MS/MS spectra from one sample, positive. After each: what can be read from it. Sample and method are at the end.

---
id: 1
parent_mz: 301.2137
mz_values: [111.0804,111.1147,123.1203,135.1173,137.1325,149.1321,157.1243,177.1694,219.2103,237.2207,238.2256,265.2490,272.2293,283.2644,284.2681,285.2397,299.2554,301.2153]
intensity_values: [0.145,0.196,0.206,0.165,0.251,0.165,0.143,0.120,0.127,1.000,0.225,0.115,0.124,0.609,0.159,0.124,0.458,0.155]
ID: Ion formula probably C20H29O2+. This scan alone may not settle the call. Much of the strong signal is not assigned to this ion. Retention time: 7.3 min.

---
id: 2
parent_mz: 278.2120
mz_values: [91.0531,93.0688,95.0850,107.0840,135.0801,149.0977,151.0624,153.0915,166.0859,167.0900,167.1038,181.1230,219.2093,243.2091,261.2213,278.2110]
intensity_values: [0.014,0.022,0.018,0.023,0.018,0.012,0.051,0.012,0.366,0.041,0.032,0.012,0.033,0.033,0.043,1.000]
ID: Main product ions: 219.2093 C16H27+, 166.0859 C9H12NO2+, 135.0801 C9H11O+, 107.0840 C8H11+, 95.0850 C7H11+, 93.0688 C7H9+. [M+H]+ of C17H27NO2; a weak lead is 2-Ethylhexyl 4-(dimethylamino)benzoate, CCCCC(CC)COC(=O)c1ccc(N(C)C)cc1 or something close to it. Retention time: 7.2 min.
Chance of each structure for C17H27NO2 [M+H]+: 2-Ethylhexyl 4-(dimethylamino)benzoate, CCCCC(CC)COC(=O)c1ccc(N(C)C)cc1 43% | CCCCCC(CC)NC(Cc1ccccc1)C(=O)O 15% | octyl 4-(dimethylamino)benzoate, CCCCCCCCOC(=O)c1ccc(N(C)C)cc1 10% | other 32%

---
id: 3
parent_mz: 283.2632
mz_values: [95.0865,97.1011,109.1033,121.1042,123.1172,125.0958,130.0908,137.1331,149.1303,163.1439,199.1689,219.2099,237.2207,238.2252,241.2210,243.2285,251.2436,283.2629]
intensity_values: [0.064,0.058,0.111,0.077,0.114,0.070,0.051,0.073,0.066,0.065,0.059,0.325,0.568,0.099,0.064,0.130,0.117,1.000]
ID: Precursor loses C2H6O to 237.2207. Tentatively the lipid FA 16:1 ethyl ester (C18H34O2, [M+H]+). This scan alone may not settle the call. Retention time: 7.1 min.

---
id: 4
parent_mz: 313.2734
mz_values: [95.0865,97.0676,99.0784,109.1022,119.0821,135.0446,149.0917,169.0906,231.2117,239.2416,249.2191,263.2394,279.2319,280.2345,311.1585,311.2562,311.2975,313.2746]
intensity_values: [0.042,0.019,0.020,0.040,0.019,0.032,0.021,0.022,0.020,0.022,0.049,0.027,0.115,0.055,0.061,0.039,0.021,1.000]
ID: Fragment formulas: 279.2319 C18H31O2+, 249.2191 C17H29O+, 95.0865 C7H11+. Ion formula probably C19H37O3+. Retention time: 7.2 min.

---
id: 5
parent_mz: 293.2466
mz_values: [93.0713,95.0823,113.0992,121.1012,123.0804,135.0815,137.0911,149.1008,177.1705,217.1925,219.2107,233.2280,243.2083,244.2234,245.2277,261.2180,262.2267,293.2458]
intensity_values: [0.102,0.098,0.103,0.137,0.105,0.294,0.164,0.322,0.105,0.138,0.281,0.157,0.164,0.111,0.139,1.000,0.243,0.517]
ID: The ion is C19H33O2+. This scan alone may not settle the call. Retention time: 7.1 min.

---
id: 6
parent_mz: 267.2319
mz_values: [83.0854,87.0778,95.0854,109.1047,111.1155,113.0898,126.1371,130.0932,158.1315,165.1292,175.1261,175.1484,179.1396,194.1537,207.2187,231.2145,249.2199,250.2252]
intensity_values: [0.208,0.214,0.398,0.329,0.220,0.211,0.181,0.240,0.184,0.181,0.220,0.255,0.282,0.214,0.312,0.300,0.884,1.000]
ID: Precursor loses H2O to 249.2199. Peaks explained: 249.2199 C17H29O+, 95.0854 C7H11+. The ion is C17H31O2+. Much of the strong signal is not assigned to this ion. Retention time: 7.1 min.

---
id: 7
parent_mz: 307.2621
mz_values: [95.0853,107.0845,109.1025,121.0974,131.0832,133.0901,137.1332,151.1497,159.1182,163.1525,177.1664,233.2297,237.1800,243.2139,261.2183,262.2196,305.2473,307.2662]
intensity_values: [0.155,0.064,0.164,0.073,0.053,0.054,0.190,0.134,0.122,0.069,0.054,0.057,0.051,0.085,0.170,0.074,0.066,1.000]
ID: Fragments with one fitting formula: 137.1332 C10H17+, 95.0853 C7H11+. Formula: undetermined. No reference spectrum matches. Retention time: 7.1 min.

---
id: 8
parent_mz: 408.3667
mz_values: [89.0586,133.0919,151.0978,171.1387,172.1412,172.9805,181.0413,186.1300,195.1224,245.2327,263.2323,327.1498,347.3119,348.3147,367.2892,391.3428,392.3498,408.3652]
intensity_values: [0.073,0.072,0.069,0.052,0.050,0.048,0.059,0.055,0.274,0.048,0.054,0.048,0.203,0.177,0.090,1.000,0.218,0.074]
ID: Ion formula probably C22H50NO5+. Another ion of the same compound would help confirm this. Retention time: 7.4 min.

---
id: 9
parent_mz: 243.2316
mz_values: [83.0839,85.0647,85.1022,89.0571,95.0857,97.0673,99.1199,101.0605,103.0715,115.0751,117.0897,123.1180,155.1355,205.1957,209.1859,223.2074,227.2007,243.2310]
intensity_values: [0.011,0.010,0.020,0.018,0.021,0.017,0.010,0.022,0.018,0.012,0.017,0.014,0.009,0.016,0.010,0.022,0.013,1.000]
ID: Fragments: 227.2007 C14H27O2+, 117.0897 C6H13O2+, 115.0751 C6H11O2+, 101.0605 C5H9O2+, 95.0857 C7H11+, 85.1022 C6H13+. The ion is C15H31O2+. Retention time: 7.3 min.

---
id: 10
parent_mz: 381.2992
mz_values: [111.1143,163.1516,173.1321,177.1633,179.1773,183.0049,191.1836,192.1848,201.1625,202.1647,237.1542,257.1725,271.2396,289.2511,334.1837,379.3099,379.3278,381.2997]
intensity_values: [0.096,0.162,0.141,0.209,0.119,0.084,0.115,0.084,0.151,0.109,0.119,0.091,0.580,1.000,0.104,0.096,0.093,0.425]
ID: Fragments: 289.2511 C20H33O+, 271.2396 C20H31+, 257.1725 C14H25O4+, 201.1625 C15H21+, 177.1633 C13H21+, 173.1321 C13H17+. Tentatively the lipid MG 20:3 (C23H40O4, [M+H]+). Retention time: 7.1 min.

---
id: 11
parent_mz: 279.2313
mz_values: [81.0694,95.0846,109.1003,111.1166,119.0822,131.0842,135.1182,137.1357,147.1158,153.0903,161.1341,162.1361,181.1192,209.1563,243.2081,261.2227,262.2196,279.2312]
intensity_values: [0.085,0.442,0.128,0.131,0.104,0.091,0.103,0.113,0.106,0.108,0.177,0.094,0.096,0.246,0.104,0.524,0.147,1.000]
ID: Fragments with one fitting formula: 111.1166 C8H15+, 81.0694 C6H9+. Formula: undetermined. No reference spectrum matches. Retention time: 7.0 min.

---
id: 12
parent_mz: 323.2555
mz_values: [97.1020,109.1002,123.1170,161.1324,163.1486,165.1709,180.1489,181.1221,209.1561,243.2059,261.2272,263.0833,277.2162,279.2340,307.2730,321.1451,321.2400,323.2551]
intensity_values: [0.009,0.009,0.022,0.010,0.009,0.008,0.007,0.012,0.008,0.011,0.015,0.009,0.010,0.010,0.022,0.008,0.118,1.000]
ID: The ion is C20H35O3+. This scan alone may not settle the call. Retention time: 7.2 min.

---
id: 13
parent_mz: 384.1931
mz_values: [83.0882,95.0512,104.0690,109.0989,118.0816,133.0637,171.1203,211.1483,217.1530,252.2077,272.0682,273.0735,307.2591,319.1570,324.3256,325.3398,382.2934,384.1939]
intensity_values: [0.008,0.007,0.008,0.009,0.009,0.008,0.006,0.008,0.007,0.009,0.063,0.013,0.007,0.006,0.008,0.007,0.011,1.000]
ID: The ion is C24H27NNaO2+. Another ion of the same compound would help confirm this. Retention time: 7.3 min.

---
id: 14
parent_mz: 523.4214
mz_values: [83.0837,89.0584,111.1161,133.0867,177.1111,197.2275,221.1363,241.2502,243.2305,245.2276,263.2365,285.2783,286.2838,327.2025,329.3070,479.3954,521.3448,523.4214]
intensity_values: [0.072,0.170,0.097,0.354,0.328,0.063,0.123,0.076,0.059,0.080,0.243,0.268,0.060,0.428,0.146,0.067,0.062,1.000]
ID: Assigned ions: 329.3070 C20H41O3+, 327.2025 C14H31O8+, 285.2783 C18H37O2+, 263.2365 C18H31O+, 245.2276 C18H29+, 111.1161 C8H15+. Likely formula C28H58O8 ([M+H]+, ion C28H59O8+). Class: Organooxygen compounds. Retention time: 7.4 min.
Chance of each structure for C28H58O8 [M+H]+: CCCCCCCCCCCCCCOCCOCCOCCOCCOCCOCCOCCO 45% | other 55%

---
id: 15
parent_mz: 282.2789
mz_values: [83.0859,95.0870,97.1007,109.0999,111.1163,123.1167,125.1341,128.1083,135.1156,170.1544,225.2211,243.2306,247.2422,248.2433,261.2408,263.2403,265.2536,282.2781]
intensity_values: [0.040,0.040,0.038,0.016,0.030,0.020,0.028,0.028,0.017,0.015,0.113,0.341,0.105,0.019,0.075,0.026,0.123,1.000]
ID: Precursor loses NH3 to 265.2536, H2O + NH3 to 247.2422. Fragment formulas: 265.2536 C18H33O+, 247.2422 C18H31+, 225.2211 C15H29O+. The ion is C18H36NO+. Retention time: 7.3 min.

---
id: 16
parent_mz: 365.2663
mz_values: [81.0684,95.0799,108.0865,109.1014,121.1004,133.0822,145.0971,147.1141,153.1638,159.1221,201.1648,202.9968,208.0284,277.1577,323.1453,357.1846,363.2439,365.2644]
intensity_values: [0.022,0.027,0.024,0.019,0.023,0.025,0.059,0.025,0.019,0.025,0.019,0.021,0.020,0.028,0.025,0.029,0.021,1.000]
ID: Fragments with one fitting formula: 153.1638 C11H21+, 109.1014 C8H13+. Formula: undetermined. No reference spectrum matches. Retention time: 7.0 min.

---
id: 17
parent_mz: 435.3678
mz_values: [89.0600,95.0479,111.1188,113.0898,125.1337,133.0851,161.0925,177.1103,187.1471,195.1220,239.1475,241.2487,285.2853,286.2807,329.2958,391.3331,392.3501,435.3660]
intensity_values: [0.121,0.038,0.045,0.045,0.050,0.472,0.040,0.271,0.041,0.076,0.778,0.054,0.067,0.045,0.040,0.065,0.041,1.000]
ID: Likely formula C24H50O6 ([M+H]+, ion C24H51O6+). This scan alone may not settle the call. Retention time: 7.4 min.
Chance of each structure for C24H50O6 [M+H]+: CCCCCCCCCCCCCCOCCOCCOCCOCCOCCO 34% | CCCCCCCCOCCOCCOCCOCCOCCOCCCCCC 16% | CCCCCCCOCCOCCOCCOCCOCCOCCCCCCC 6% | CCCCCCCCCCOCCOCCOCCOCCOCCOCCCC 3% | other 41%

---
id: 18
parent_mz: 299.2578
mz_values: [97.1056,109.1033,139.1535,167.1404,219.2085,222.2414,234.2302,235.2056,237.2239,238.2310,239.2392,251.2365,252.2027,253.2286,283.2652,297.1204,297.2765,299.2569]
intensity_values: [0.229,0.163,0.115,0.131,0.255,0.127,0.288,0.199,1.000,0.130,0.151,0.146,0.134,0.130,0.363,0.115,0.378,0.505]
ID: Assigned ions: 251.2365 C17H31O+, 235.2056 C16H27O+. Ion formula probably C18H35O3+. Much of the strong signal is not assigned to this ion. Retention time: 7.3 min.

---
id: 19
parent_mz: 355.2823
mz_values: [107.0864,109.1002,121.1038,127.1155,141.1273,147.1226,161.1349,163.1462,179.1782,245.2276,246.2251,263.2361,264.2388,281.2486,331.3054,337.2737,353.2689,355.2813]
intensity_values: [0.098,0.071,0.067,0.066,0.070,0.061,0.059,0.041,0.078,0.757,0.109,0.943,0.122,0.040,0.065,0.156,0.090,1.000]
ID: Precursor loses H2O to 337.2737. Fragment formulas: 337.2737 C21H37O3+, 263.2361 C18H31O+, 245.2276 C18H29+, 107.0864 C8H11+. Likely the lipid MG 18:2 (C21H38O4, [M+H]+). Retention time: 7.1 min.

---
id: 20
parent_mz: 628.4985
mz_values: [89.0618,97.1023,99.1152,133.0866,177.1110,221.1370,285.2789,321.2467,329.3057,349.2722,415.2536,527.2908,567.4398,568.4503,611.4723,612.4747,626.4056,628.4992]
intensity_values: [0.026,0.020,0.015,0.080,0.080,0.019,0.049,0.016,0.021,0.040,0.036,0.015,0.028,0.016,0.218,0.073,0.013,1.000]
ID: Precursor loses NH3 to 611.4723. Assigned ions: 611.4723 C32H67O10+, 177.1110 C8H17O4+. Ion formula probably C32H70NO10+. Retention time: 7.3 min.
Chance of each structure for C32H66O10 [M+NH4]+: CCCCCCCCCCCCCCOCCOCCOCCOCCOCCOCCOCCOCCOCCO 44% | other 56%

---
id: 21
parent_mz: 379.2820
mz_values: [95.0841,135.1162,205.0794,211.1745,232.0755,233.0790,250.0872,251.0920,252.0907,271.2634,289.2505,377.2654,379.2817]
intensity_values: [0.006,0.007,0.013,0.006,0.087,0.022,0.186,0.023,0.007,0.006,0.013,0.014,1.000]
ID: The ion is C21H40NaO4+. Another ion of the same compound would help confirm this. Retention time: 7.4 min.

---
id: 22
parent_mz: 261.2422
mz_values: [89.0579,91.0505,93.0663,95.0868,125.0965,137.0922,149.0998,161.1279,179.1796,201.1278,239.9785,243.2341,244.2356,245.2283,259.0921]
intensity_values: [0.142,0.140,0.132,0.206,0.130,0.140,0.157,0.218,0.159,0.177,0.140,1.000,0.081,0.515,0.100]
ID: Ion formula probably C15H33O3+. This scan alone may not settle the call. Retention time: 7.3 min.

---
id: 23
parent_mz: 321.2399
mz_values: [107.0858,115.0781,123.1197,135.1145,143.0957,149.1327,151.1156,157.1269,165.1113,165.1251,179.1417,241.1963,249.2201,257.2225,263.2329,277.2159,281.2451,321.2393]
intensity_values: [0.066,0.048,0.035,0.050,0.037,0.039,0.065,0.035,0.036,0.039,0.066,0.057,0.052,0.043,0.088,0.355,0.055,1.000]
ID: Precursor loses CH2O2 + H2O to 257.2225. Ion formula probably C18H34NaO3+. This scan alone may not settle the call. Retention time: 7.3 min.

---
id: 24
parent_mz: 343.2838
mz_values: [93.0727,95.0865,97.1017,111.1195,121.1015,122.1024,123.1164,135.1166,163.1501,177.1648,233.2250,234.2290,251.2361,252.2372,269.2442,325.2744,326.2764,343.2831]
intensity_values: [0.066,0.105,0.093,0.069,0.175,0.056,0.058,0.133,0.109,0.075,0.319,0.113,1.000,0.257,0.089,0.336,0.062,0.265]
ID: Precursor loses H2O to 325.2744. Peaks explained: 325.2744 C20H37O3+, 251.2361 C17H31O+. Likely formula C20H38O4 ([M+H]+, ion C20H39O4+). Class: Glycerolipids. Retention time: 7.0 min.

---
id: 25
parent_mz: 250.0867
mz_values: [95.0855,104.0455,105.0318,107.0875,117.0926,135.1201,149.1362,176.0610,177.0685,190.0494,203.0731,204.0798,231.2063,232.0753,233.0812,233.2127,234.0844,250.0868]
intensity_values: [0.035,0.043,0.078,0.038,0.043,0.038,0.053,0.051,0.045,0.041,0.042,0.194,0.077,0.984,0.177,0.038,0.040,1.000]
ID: Precursor loses H2O to 232.0753. Assigned ions: 232.0753 C16H10NO+, 204.0798 C15H10N+, 177.0685 C14H9+. [M+H]+ of C16H11NO2; best candidate, uncertain: 2-Cyano-3,3-diphenylacrylic acid, N#CC(C(=O)O)=C(c1ccccc1)c1ccccc1. Retention time: 7.4 min.
Chance of each structure for C16H11NO2 [M+H]+: 2-Cyano-3,3-diphenylacrylic acid, N#CC(C(=O)O)=C(c1ccccc1)c1ccccc1 65% | other 35%

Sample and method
Sample origin: Homo sapiens
Instrument: maXis
Preparation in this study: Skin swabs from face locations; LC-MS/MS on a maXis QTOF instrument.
Treatment: Colgate facial cleanser
Time: day 14, 4 hours after use
Material: facial skin swab
Dataset: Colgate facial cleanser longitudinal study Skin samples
